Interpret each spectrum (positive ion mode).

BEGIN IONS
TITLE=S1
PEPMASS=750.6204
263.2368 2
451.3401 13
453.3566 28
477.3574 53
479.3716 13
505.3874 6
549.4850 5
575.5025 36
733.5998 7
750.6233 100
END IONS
Tentative composition C45H84NO7+. Observed at 7.9 min.
Fragment ions: 451.3401: C27H47O5+; 453.3566: C27H49O5+; 477.3574: C29H49O5+; 479.3716: C29H51O5+; 505.3874: C31H53O5+; 549.4850: C35H65O4+; 575.5025: C37H67O4+; 733.5998: C45H81O7+ loss of NH3; 750.6233: precursor

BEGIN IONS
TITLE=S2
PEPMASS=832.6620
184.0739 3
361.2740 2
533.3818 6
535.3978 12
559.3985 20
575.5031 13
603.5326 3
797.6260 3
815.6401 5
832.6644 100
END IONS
Tentative composition C50H90NO8+. Observed at 7.9 min.
Fragment ions: 184.0739: C9H12O4+•; 361.2740: C23H37O3+; 533.3818: C32H53O6+; 535.3978: C32H55O6+; 559.3985: C34H55O6+; 575.5031: C37H67O4+; 603.5326: C39H71O4+; 797.6260: C50H85O7+ loss of H2O + NH3; 815.6401: C50H87O8+ loss of NH3; 832.6644: precursor

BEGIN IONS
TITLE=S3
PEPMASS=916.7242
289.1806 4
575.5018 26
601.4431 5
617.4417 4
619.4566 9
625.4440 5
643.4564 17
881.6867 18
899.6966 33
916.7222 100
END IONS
Tentative composition C55H98NO9+. Observed at 7.9 min.
Fragment ions: 289.1806: C18H25O3+; 575.5018: C37H67O4+; 601.4431: C37H61O6+; 617.4417: C37H61O7+; 619.4566: C37H63O7+; 643.4564: C39H63O7+; 881.6867: C55H93O8+ loss of H2O + NH3; 899.6966: C55H95O9+ loss of NH3; 916.7222: precursor

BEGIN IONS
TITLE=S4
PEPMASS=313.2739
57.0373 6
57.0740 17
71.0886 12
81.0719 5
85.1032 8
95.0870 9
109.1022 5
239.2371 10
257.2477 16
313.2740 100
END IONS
Tentative composition C19H37O3+. May be an in-source fragment. Observed at 7.9 min.

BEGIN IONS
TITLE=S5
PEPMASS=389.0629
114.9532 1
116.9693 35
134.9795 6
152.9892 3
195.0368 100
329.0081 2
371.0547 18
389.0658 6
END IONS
Possibly a dimer of the ion at 195.0368. Precursor loses H2O to 371.0547. Ranked ion formulas (unconfirmed): C19H13F3N2O2P+, score 0.50. Observed at 7.9 min.

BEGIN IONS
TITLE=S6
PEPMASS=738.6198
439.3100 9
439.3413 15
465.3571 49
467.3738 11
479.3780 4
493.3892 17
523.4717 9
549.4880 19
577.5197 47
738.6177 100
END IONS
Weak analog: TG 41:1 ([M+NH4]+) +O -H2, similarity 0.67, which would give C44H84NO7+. Observed at 8.0 min.

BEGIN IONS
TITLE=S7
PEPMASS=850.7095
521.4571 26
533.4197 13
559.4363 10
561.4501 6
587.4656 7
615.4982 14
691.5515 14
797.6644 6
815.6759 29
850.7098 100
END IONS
Tentative composition C51H96NO8+. Observed at 8.0 min.
Fragment ions: 521.4571: C33H61O4+; 533.4197: C33H57O5+; 561.4501: C35H61O5+; 691.5515: C42H75O7+; 797.6644: C51H89O6+ loss of 2 H2O + NH3; 815.6759: C51H91O7+ loss of H2O + NH3; 850.7098: precursor

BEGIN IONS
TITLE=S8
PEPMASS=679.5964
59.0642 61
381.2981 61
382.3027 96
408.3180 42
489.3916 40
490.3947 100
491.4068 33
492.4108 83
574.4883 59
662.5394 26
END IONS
Tentative composition C41H79N2O5+. This ion alone may not settle the call. Observed at 8.0 min.

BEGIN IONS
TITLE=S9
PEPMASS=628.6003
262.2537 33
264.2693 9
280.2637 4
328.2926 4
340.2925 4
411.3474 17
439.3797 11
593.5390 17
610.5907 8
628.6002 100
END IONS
Likely formula C42H79NO3 ([M+H-H2O]+, ion C42H78NO2+). This scan alone may not settle the call. Observed at 8.1 min.
Fragment ions: 262.2537: C18H32N+; 264.2693: C18H34N+; 280.2637: C18H34NO+; 610.5907: C42H76NO+ loss of H2O; 628.6002: precursor

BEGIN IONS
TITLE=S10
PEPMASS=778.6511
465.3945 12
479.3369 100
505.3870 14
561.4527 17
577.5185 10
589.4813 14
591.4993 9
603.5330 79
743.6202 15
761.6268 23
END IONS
Tentative composition C47H88NO7+. Observed at 8.1 min.
Fragment ions: 465.3945: C29H53O4+; 479.3369: C28H47O6+; 505.3870: C31H53O5+; 561.4527: C35H61O5+; 577.5185: C37H69O4+; 589.4813: C37H65O5+; 591.4993: C37H67O5+; 603.5330: C39H71O4+; 743.6202: C47H83O6+ loss of H2O + NH3; 761.6268: C47H85O7+ loss of NH3

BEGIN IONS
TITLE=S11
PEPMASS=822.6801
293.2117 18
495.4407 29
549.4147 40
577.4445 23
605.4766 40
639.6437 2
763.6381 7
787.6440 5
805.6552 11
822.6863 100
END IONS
Tentative composition C49H92NO8+. Observed at 8.1 min.
Fragment ions: 293.2117: C18H29O3+; 495.4407: C31H59O4+; 549.4147: C33H57O6+; 577.4445: C35H61O6+; 605.4766: C37H65O6+; 639.6437: C45H83O+; 763.6381: C46H85NO7+•; 787.6440: C49H87O7+ loss of H2O + NH3; 805.6552: C49H89O8+ loss of NH3; 822.6863: precursor

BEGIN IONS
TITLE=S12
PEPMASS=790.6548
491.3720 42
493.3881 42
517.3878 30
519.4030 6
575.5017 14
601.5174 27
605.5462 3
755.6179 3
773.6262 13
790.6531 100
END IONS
Tentative composition C48H88NO7+. Observed at 8.1 min.
Fragment ions: 491.3720: C30H51O5+; 493.3881: C30H53O5+; 517.3878: C32H53O5+; 519.4030: C32H55O5+; 575.5017: C37H67O4+; 601.5174: C39H69O4+; 755.6179: C48H83O6+ loss of H2O + NH3; 773.6262: C48H85O7+ loss of NH3; 790.6531: precursor

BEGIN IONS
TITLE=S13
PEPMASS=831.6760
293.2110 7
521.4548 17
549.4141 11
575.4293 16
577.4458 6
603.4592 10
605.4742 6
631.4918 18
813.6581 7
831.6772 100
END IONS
Tentative composition C50H91N2O7+. This ion alone may not settle the call. Observed at 8.2 min.
Fragment ions: 293.2110: C18H29O3+; 549.4141: C33H57O6+; 575.4293: C35H59O6+; 577.4458: C35H61O6+; 603.4592: C37H63O6+; 631.4918: C39H67O6+; 831.6772: precursor

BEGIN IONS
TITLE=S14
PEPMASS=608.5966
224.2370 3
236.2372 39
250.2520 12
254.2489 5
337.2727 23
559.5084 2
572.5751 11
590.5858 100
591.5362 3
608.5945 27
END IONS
A weak lead: Cer 39:1;O2, C39H77NO3, [M+H]+. Observed at 8.2 min.
Fragment ions: 236.2372: C16H30N+; 250.2520: C17H32N+; 254.2489: C16H32NO+; 572.5751: C39H74NO+ loss of 2 H2O; 590.5858: C39H76NO2+ loss of H2O; 608.5945: precursor

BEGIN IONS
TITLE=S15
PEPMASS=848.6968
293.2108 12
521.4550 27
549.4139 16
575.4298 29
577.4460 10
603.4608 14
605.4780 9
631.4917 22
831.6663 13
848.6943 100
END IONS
Tentative composition C51H94NO8+. Observed at 8.2 min.
Fragment ions: 293.2108: C18H29O3+; 521.4550: C33H61O4+; 549.4139: C33H57O6+; 575.4298: C35H59O6+; 577.4460: C35H61O6+; 603.4608: C37H63O6+; 605.4780: C37H65O6+; 631.4917: C39H67O6+; 848.6943: precursor

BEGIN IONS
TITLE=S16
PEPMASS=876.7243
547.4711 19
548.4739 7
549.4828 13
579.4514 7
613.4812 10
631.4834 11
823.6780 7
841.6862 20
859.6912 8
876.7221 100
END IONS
Tentative composition C53H96NO8+. The selected precursor is its M+2 isotope peak. Observed at 8.2 min.

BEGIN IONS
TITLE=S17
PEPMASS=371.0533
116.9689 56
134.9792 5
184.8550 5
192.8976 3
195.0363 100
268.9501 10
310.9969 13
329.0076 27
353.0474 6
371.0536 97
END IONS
Likely metal adduct ion. Observed at 8.2 min.

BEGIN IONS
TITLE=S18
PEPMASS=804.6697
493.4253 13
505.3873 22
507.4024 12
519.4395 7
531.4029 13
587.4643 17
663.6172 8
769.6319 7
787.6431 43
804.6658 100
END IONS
Precursor loses NH3 to 787.6431, H2O + NH3 to 769.6319. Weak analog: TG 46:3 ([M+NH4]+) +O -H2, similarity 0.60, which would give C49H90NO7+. Observed at 8.3 min.

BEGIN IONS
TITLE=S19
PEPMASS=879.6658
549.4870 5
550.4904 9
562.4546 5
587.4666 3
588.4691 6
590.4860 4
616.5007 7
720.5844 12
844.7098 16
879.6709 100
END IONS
Ion formula C53H92NaO8+; adduct and structure open. Likely class: Glycerolipids. This ion alone may not settle the call. Observed at 8.3 min.

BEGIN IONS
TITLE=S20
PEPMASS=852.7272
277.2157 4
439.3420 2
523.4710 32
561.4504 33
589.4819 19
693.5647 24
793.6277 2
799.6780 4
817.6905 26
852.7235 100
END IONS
Tentative composition C51H98NO8+. Observed at 8.3 min.
Fragment ions: 277.2157: C18H29O2+; 439.3420: C26H47O5+; 523.4710: C33H63O4+; 693.5647: C42H77O7+; 799.6780: C51H91O6+ loss of 2 H2O + NH3; 817.6905: C51H93O7+ loss of H2O + NH3; 852.7235: precursor

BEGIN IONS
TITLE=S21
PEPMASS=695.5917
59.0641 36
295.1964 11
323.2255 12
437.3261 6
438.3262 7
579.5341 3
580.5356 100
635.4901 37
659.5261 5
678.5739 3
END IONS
Tentative composition C41H79N2O6+. This ion alone may not settle the call. Observed at 8.3 min.
Fragment ions: 323.2255: C22H29NO+•; 437.3261: C26H45O5+; 580.5356: C39H68N2O+•

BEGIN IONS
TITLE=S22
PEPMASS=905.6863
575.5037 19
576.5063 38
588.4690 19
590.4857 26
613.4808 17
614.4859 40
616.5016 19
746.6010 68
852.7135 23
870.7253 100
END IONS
Tentative composition C55H94NaO8+. Likely class: Glycerolipids. This ion alone may not settle the call. Observed at 8.3 min.
Fragment ions: 614.4859: C37H67NaO5+•

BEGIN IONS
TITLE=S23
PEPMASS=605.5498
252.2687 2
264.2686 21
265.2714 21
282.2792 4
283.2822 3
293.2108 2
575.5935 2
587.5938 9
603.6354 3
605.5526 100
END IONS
Tentative composition C39H73O4+. This scan alone may not settle the call. Observed at 8.4 min.

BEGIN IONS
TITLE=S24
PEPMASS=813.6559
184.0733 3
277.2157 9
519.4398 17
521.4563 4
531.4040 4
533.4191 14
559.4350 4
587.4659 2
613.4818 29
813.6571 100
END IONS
Tentative composition C49H90NaO7+. Observed at 8.4 min.
Fragment ions: 613.4818: C37H66NaO5+; 813.6571: precursor

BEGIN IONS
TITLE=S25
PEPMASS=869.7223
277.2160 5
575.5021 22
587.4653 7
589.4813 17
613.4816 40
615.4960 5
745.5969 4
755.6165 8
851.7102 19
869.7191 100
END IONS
Tentative composition C55H97O7+. Observed at 8.4 min.
Fragment ions: 277.2160: C18H29O2+; 575.5021: C37H67O4+; 587.4653: C37H63O5+; 589.4813: C37H65O5+; 613.4816: C39H65O5+; 615.4960: C39H67O5+; 745.5969: C46H81O7+; 755.6165: C48H83O6+; 851.7102: C55H95O6+ loss of H2O; 869.7191: precursor

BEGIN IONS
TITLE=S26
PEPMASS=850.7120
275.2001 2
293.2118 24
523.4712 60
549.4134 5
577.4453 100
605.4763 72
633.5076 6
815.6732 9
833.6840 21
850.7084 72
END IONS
Tentative composition C51H96NO8+. Observed at 8.5 min.
Fragment ions: 293.2118: C18H29O3+; 523.4712: C33H63O4+; 549.4134: C33H57O6+; 577.4453: C35H61O6+; 605.4763: C37H65O6+; 633.5076: C39H69O6+; 815.6732: C51H91O7+ loss of H2O + NH3; 833.6840: C51H93O8+ loss of NH3; 850.7084: precursor

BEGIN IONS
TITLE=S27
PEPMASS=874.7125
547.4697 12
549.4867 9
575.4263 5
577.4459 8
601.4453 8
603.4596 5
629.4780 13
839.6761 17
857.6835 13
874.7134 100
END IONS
Tentative composition C53H96NO8+. Observed at 8.5 min.
Fragment ions: 547.4697: C35H63O4+; 549.4867: C35H65O4+; 577.4459: C35H61O6+; 601.4453: C37H61O6+; 603.4596: C37H63O6+; 629.4780: C39H65O6+; 839.6761: C53H91O7+ loss of H2O + NH3; 857.6835: C53H93O8+ loss of NH3; 874.7134: precursor

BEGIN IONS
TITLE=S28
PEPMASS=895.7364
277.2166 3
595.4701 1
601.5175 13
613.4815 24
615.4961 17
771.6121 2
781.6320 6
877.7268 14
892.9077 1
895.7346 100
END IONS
Tentative composition C57H99O7+. Observed at 8.5 min.
Fragment ions: 277.2166: C18H29O2+; 595.4701: C39H63O4+; 601.5175: C39H69O4+; 613.4815: C39H65O5+; 615.4961: C39H67O5+; 771.6121: C48H83O7+; 781.6320: C50H85O6+; 877.7268: C57H97O6+ loss of H2O; 895.7346: precursor

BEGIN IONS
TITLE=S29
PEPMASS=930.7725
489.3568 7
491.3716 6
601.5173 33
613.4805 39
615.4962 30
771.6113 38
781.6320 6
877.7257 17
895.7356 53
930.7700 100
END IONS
Likely formula C57H100O8 ([M+NH4]+, ion C57H104NO8+). Likely class: Glycerolipids. Observed at 8.5 min.
Fragment ions: 489.3568: C30H49O5+; 491.3716: C30H51O5+; 601.5173: C39H69O4+; 613.4805: C39H65O5+; 615.4962: C39H67O5+; 771.6113: C48H83O7+; 877.7257: C57H97O6+ loss of 2 H2O + NH3; 895.7356: C57H99O7+ loss of H2O + NH3; 930.7700: precursor

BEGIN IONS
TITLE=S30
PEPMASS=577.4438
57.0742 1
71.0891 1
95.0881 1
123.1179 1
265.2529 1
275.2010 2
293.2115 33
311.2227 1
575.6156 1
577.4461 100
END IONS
Ranked ion formulas (unconfirmed): C35H61O6+, score 0.41. Observed at 8.5 min.

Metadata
Sample origin: Homo sapiens
Method: QTOF positive mode
Material: white subcutaneous adipose tissue
Title: Metabolomics Workbench ST000662 - GNPS - Lipidomics of hormone-sensitive lipase variants
MassIVE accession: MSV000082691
